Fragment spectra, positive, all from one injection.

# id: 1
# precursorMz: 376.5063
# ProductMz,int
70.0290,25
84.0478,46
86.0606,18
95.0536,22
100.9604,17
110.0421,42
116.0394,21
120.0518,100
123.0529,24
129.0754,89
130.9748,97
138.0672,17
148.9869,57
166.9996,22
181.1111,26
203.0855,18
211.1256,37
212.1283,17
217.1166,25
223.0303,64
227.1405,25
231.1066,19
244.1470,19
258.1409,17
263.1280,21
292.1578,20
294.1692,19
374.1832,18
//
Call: Reads as inorganic or metal-containing ion. This scan alone may not settle the call. It comes off at 4.3 min.

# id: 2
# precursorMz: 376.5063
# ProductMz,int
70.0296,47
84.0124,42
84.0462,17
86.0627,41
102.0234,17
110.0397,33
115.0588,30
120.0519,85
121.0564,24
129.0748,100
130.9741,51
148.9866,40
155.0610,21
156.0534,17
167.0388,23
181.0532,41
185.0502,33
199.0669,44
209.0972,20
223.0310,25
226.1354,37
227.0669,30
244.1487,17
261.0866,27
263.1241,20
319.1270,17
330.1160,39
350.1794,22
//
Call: Reads as inorganic or metal-containing ion. This scan alone may not settle the call. It comes off at 4.1 min.

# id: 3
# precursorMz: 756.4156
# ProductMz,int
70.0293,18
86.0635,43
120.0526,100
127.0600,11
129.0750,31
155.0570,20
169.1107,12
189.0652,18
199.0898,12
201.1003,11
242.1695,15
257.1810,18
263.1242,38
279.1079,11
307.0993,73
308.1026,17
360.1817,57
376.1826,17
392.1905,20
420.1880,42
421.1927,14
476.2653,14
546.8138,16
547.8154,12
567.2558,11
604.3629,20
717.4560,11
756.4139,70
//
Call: Fragments with one fitting formula: 70.0293 C3H4NO+. No confident formula. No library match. It comes off at 4.1 min.

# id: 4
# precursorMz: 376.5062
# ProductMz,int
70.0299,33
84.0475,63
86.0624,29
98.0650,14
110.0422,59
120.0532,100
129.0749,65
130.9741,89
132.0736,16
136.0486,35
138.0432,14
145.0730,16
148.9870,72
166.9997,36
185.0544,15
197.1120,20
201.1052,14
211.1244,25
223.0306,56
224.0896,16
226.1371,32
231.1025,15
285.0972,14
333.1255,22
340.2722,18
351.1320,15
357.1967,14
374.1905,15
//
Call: Reads as inorganic or metal-containing ion. This scan alone may not settle the call. It comes off at 4.2 min.

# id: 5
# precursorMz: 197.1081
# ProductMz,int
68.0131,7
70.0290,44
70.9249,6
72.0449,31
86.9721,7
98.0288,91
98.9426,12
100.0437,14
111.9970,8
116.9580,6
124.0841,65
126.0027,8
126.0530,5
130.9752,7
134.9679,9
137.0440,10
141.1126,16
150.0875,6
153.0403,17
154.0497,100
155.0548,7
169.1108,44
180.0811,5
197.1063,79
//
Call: No confident formula. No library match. It comes off at 4.0 min.

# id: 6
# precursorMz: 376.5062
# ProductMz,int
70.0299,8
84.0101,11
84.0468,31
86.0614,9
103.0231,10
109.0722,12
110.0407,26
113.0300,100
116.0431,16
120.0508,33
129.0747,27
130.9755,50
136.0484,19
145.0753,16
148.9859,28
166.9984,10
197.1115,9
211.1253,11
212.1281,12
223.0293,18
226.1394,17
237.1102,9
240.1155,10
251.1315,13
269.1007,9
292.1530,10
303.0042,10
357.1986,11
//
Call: Reads as inorganic or metal-containing ion. This scan alone may not settle the call. It comes off at 4.2 min.

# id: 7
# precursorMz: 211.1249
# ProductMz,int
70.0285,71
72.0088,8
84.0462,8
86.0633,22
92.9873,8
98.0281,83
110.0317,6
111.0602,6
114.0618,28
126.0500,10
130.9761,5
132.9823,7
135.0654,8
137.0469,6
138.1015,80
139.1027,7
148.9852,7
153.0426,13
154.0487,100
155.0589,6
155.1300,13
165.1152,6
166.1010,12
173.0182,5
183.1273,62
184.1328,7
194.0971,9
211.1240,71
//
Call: No confident formula. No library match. It comes off at 3.9 min.

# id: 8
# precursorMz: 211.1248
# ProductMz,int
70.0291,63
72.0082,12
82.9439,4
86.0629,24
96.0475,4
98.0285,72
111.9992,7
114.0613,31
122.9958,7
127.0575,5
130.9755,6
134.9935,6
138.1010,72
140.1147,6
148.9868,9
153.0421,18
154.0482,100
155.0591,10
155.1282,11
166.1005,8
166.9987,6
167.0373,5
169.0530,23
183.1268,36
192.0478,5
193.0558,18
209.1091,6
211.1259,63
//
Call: No confident formula. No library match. It comes off at 4.0 min.

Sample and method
Species: Staphylococcus sp.
MS platform: impact HD
Sample metadata: setting: human skin isolate; medium: TSB; material: culture extract of skin isolate; extract: SPE HLB, 100% MeOH elution
Dataset: Human Skin Microbiome Isolates
Repository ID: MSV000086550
